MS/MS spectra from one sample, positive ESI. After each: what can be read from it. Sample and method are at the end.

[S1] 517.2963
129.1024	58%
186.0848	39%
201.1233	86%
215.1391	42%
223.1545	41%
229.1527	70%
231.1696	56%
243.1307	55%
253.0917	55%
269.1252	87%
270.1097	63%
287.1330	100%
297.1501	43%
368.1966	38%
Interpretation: Ion formula probably C22H41N6O8+. Confidence 0.58. It comes off at 3.1 min.
Peak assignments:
  368.1966 C21H26N3O3+
  297.1501 C8H21N6O6+
  269.1252 C13H19NO5+•
  231.1696 C11H23N2O3+
  223.1545 C11H19N4O+
  215.1391 C10H19N2O3+
  201.1233 C9H17N2O3+
  129.1024 C6H13N2O+

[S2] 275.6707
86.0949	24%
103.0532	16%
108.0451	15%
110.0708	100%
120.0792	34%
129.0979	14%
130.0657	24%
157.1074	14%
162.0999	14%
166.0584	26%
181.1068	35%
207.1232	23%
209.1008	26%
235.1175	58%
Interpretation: Formula: undetermined. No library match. It comes off at 3.1 min.

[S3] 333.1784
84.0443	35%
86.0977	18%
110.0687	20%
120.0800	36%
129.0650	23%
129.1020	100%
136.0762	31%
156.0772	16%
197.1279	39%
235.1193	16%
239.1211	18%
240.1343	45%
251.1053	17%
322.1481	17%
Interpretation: Fragments with one fitting formula: 129.1020 C6H13N2O+, 129.0650 C5H9N2O2+, 120.0800 C8H10N+, 84.0443 C4H6NO+. Formula: undetermined. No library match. It comes off at 3.2 min.

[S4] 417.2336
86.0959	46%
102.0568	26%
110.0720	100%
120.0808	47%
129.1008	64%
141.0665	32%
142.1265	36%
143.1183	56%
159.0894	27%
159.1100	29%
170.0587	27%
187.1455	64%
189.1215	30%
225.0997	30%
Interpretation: Fragments with one fitting formula: 120.0808 C8H10N+, 86.0959 C5H12N+. Formula: undetermined. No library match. It comes off at 3.2 min.

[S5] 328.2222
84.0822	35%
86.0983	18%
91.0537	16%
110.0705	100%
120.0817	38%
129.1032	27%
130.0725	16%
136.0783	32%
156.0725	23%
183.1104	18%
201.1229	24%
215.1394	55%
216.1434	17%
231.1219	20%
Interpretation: Ion formula C16H30N3O4+; adduct and structure open. This scan alone may not settle the call. It comes off at 3.2 min.

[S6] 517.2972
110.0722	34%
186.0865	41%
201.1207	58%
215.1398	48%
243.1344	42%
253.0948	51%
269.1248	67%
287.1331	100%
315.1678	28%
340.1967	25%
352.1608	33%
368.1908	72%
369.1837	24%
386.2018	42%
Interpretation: C22H41N6O8+; most likely C22H40N6O8 as [M+H]+. No structure assigned. This scan alone may not settle the call. Confidence 0.79. It comes off at 3.2 min.
Peak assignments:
  386.2018 C16H28N5O6+
  368.1908 C16H26N5O5+
  352.1608 C17H24N2O6+•
  315.1678 C15H25NO6+•
  287.1331 C11H19N4O5+
  243.1344 C12H15N6+
  186.0865 C7H12N3O3+

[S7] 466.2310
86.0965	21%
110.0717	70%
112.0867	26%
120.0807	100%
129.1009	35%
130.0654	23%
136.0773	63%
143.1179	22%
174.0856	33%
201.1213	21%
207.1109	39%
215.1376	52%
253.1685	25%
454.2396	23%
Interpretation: Fragments with one fitting formula: 143.1179 C7H15N2O+, 130.0654 C9H8N+, 120.0807 C8H10N+, 112.0867 C5H10N3+, 86.0965 C5H12N+. Formula: undetermined. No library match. It comes off at 3.2 min.

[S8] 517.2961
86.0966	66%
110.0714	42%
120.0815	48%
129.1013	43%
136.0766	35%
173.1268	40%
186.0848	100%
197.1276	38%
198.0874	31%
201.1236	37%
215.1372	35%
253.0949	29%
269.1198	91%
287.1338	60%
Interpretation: Ion formula probably C22H41N6O8+. This scan alone may not settle the call. Confidence 0.65. It comes off at 3.2 min.
Peak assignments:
  287.1338 C11H19N4O5+
  269.1198 C6H17N6O6+
  253.0949 C13H11N5O+•
  201.1236 C9H17N2O3+
  198.0874 C8H12N3O3+
  197.1276 C10H17N2O2+
  129.1013 C6H13N2O+
  110.0714 C5H8N3+
  86.0966 C5H12N+

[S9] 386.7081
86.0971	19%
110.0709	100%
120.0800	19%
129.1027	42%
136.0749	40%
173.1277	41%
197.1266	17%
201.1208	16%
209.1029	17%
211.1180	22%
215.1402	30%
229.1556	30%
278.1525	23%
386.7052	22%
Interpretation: Fragments with one fitting formula: 120.0800 C8H10N+, 110.0709 C5H8N3+. Formula: undetermined. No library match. It comes off at 3.2 min.

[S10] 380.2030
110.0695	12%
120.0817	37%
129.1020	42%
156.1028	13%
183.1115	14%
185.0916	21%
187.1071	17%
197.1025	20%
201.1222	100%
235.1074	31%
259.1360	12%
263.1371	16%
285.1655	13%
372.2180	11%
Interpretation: Fragments with one fitting formula: 129.1020 C6H13N2O+. Formula: undetermined. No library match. It comes off at 3.2 min.

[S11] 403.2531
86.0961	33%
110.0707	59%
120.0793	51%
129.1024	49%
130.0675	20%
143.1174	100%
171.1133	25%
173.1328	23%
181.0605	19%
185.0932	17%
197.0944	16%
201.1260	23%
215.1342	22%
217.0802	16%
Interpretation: Ion formula probably C18H35N4O6+. The call may need more than this one scan. Confidence 0.60. It comes off at 3.3 min.
Peak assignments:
  201.1260 C14H17O+
  197.0944 C12H11N3+•
  185.0932 C11H11N3+•
  181.0605 C8H9N2O3+
  173.1328 C13H17+
  171.1133 C8H15N2O2+
  143.1174 C7H15N2O+
  129.1024 C6H13N2O+
  110.0707 C5H8N3+
  86.0961 C5H12N+

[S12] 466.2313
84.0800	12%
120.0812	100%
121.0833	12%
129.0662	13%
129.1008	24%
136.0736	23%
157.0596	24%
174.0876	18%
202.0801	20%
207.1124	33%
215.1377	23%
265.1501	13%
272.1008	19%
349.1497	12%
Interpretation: Fragments with one fitting formula: 84.0800 C5H10N+. Formula: undetermined. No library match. It comes off at 3.3 min.

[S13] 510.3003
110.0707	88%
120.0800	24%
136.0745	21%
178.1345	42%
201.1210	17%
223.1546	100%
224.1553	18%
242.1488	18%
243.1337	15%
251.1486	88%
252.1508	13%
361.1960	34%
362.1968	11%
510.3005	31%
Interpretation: C23H40N7O6+; most likely C23H39N7O6 as [M+H]+. No structure assigned. Confidence 0.86. It comes off at 3.3 min.
Peak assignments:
  510.3005 C23H40N7O6+ (precursor)
  361.1960 C17H25N6O3+
  242.1488 C11H20N3O3+
  223.1546 C11H19N4O+
  178.1345 C12H18O+•
  136.0745 C8H10NO+
  120.0800 C8H10N+
  110.0707 C5H8N3+

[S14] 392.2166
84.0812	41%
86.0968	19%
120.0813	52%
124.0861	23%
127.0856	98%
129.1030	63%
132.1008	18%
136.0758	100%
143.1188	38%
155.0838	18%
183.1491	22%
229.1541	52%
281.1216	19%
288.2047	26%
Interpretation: C20H30N3O5+; most likely C20H29N3O5 as [M+H]+. No structure assigned. This scan alone may not settle the call. Confidence 0.76. It comes off at 3.3 min.
Peak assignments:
  229.1541 C11H21N2O3+
  183.1491 C10H19N2O+
  136.0758 C8H10NO+
  132.1008 C6H14NO2+
  127.0856 C6H11N2O+
  124.0861 C6H10N3+
  120.0813 C8H10N+
  86.0968 C5H12N+
  84.0812 C5H10N+
Ranked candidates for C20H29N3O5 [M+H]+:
  Tyr-Pro-Ile, CCC(C)C(NC(=O)C1CCCN1C(=O)C(N)Cc1ccc(O)cc1)C(=O)O (15%)
  Tyr-Pro-Leu, CC(C)CC(NC(=O)C1CCCN1C(=O)C(N)Cc1ccc(O)cc1)C(=O)O (8%)
  none of these (77%)

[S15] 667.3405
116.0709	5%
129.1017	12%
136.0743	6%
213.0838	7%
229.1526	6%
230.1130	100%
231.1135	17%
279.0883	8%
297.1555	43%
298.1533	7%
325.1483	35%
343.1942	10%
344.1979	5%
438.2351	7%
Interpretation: Fragments with one fitting formula: 129.1017 C6H13N2O+, 116.0709 C5H10NO2+. Formula: undetermined. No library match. It comes off at 3.3 min.

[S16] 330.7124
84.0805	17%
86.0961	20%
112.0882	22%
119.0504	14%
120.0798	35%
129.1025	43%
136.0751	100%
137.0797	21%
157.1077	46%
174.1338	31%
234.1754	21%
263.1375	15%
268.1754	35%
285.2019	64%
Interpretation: Fragments with one fitting formula: 129.1025 C6H13N2O+, 120.0798 C8H10N+, 86.0961 C5H12N+, 84.0805 C5H10N+. Formula: undetermined. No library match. It comes off at 3.3 min.

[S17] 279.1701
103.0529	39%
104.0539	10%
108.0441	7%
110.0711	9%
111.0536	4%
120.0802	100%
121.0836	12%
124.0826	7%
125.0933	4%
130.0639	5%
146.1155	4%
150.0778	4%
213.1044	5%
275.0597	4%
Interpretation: [M+H]+ of C15H22N2O3; a weak lead is Phenylalanylisoleucine, CCC(C)C(NC(=O)C(N)Cc1ccccc1)C(=O)O or something close to it. Confidence 0.58. It comes off at 3.3 min.
Peak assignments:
  130.0639 C9H8N+
  120.0802 C8H10N+
  108.0441 C6H6NO+
Ranked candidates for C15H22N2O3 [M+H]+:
  H-Phe-Leu-OH, CC(C)CC(NC(=O)C(N)Cc1ccccc1)C(=O)O (7%)
  Phenylalanylisoleucine, CCC(C)C(NC(=O)C(N)Cc1ccccc1)C(=O)O (7%)
  none of these (86%)

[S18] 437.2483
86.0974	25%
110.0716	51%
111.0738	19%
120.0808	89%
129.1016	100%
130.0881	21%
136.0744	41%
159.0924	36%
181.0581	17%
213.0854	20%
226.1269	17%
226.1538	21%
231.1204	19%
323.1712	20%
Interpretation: Fragments with one fitting formula: 129.1016 C6H13N2O+, 120.0808 C8H10N+. Formula: undetermined. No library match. It comes off at 3.3 min.

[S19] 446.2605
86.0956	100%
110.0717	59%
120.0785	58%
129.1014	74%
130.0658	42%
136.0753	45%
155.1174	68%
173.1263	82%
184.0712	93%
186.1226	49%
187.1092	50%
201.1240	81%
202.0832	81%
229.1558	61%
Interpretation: Fragments with one fitting formula: 155.1174 C8H15N2O+, 136.0753 C8H10NO+, 86.0956 C5H12N+. Formula: undetermined. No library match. It comes off at 3.4 min.

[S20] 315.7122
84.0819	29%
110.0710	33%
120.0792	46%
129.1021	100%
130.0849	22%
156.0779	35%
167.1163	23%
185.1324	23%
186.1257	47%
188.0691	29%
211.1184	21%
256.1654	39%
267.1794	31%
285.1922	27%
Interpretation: Fragments with one fitting formula: 110.0710 C5H8N3+. Formula: undetermined. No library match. It comes off at 3.4 min.

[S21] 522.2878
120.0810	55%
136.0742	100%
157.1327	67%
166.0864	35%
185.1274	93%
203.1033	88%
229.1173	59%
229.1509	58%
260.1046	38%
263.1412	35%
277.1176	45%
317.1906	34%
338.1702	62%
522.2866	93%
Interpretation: Fragments with one fitting formula: 166.0864 C9H12NO2+, 120.0810 C8H10N+. Formula: undetermined. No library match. It comes off at 3.4 min.

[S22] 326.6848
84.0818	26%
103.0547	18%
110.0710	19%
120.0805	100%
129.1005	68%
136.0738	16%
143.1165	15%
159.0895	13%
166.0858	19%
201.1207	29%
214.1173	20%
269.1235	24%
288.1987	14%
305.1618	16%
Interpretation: Fragments with one fitting formula: 120.0805 C8H10N+, 110.0710 C5H8N3+. Formula: undetermined. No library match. It comes off at 3.4 min.

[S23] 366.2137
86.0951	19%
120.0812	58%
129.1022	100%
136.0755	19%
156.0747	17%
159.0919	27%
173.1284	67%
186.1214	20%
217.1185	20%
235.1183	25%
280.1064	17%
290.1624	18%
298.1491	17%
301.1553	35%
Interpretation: Fragments with one fitting formula: 173.1284 C8H17N2O2+, 136.0755 C8H10NO+, 129.1022 C6H13N2O+. Formula: undetermined. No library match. It comes off at 3.4 min.

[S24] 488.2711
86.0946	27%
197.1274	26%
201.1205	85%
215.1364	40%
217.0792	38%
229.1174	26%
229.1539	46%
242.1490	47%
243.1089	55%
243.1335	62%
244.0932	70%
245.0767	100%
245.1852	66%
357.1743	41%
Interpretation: C21H38N5O8+; most likely C21H37N5O8 as [M+H]+. No structure assigned. Confidence 0.87. It comes off at 3.5 min.
Peak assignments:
  245.1852 C12H25N2O3+
  245.0767 C9H13N2O6+
  244.0932 C11H16O6+•
  243.1335 C11H19N2O4+
  243.1089 C9H15N4O4+
  242.1490 C11H20N3O3+
  229.1539 C11H21N2O3+
  229.1174 C10H17N2O4+
  217.0792 C6H11N5O4+•
  197.1274 C10H17N2O2+

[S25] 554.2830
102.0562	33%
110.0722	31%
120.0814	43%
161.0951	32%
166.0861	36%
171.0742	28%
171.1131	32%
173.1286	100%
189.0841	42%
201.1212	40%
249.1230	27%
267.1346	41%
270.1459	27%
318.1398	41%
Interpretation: C25H40N5O9+; most likely C25H39N5O9 as [M+H]+. No structure assigned. This scan alone may not settle the call. Confidence 0.74. It comes off at 3.5 min.
Peak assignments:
  318.1398 C11H20N5O6+
  249.1230 C13H17N2O3+
  173.1286 C8H17N2O2+
  171.1131 C8H15N2O2+
  171.0742 C5H9N5O2+•
  166.0861 C9H12NO2+
  161.0951 C11H13O+
  120.0814 C8H10N+

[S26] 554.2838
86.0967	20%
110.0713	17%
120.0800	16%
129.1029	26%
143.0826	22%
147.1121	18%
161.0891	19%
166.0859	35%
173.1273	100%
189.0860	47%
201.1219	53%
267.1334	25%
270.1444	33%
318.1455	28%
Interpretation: C25H40N5O9+; most likely C25H39N5O9 as [M+H]+. No structure assigned. Confidence 0.78. It comes off at 3.5 min.
Peak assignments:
  318.1455 C18H22O5+•
  270.1444 C12H20N3O4+
  267.1334 C13H19N2O4+
  189.0860 C7H13N2O4+
  173.1273 C8H17N2O2+
  166.0859 C9H12NO2+
  147.1121 C6H15N2O2+
  129.1029 C6H13N2O+
  120.0800 C8H10N+
  110.0713 C5H8N3+
  86.0967 C5H12N+

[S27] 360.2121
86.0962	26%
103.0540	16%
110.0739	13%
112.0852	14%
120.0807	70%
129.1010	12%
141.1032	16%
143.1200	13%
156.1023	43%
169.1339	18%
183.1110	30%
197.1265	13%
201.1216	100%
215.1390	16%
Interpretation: C16H30N3O6+; most likely C16H29N3O6 as [M+H]+. No structure assigned. This scan alone may not settle the call. Confidence 0.74. It comes off at 3.5 min.
Peak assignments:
  215.1390 C10H19N2O3+
  169.1339 C9H17N2O+
  156.1023 C8H14NO2+
  129.1010 C6H13N2O+
  120.0807 C8H10N+
  103.0540 C8H7+
  86.0962 C5H12N+
Ranked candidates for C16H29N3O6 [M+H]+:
  Asp-Ile-Ile, CCC(C)C(NC(=O)C(NC(=O)C(N)CC(=O)O)C(C)CC)C(=O)O (7%)
  Asp-Leu-Leu, CC(C)CC(NC(=O)C(CC(C)C)NC(=O)C(N)CC(=O)O)C(=O)O (7%)
  Asp-Ile-Leu, CCC(C)C(NC(=O)C(N)CC(=O)O)C(=O)NC(CC(C)C)C(=O)O (7%)
  Leu-Asp-Leu, CC(C)CC(N)C(=O)NC(CC(=O)O)C(=O)NC(CC(C)C)C(=O)O (5%)
  Asp-Leu-Ile, CCC(C)C(NC(=O)C(CC(C)C)NC(=O)C(N)CC(=O)O)C(=O)O (4%)
  none of these (70%)

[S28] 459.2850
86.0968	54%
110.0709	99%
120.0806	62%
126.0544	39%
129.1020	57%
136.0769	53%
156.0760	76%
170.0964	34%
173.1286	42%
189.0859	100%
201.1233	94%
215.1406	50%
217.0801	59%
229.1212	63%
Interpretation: Fragments with one fitting formula: 170.0964 C12H12N+, 156.0760 C6H10N3O2+, 129.1020 C6H13N2O+, 126.0544 C6H8NO2+, 120.0806 C8H10N+, 110.0709 C5H8N3+, 86.0968 C5H12N+. Formula: undetermined. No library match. It comes off at 3.5 min.

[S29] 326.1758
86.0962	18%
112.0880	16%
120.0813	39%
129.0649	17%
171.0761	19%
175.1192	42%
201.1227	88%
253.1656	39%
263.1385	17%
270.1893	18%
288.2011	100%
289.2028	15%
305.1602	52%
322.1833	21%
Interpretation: Fragments with one fitting formula: 86.0962 C5H12N+. Formula: undetermined. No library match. It comes off at 3.5 min.

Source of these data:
Species: Homo sapiens
Acquired on: maXis
Preparation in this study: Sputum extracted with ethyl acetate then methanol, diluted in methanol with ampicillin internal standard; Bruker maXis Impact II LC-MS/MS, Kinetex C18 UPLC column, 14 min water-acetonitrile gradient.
Sample metadata: method: Bruker maXis Impact II, C18 reversed-phase LC-MS/MS; material: sputum; extract: ethyl acetate and methanol; clinical group: cystic fibrosis
Data set: Longitudinal CF Sputum Samples
MassIVE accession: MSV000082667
